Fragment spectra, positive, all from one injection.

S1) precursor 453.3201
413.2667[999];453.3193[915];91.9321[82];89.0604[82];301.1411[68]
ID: Best ion formula, uncertain: C24H46NaO6+. This scan alone may not settle the call. Some main peaks are unassigned, so the spectrum may be mixed. Elutes at 398 s.

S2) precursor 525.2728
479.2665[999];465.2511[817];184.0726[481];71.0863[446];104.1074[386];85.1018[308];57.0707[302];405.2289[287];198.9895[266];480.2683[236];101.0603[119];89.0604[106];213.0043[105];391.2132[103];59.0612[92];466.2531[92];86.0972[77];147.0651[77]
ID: Mass differences fit CH2O2 to 479.2665, C2H4O2 to 465.2511. Fragments with one fitting formula: 104.1074 C5H14NO+, 89.0604 C4H9O2+, 86.0972 C5H12N+, 85.1018 C6H13+, 71.0863 C5H11+, 59.0612 C2H7N2+, 57.0707 C4H9+. No confident formula. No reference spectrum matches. Elutes at 398 s.

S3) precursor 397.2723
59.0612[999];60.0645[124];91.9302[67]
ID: The ion is C21H42KO4+. Another ion of the same compound would help confirm this. Some main peaks are unassigned, so the spectrum may be mixed. Elutes at 399 s.

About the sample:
Organism: Homo sapiens
Instrument: Q-Exactive
Preparation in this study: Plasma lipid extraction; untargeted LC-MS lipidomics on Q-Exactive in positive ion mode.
Material: plasma
Method: positive mode LC-MS, Q-Exactive
Clinical group: early-stage lung cancer
Data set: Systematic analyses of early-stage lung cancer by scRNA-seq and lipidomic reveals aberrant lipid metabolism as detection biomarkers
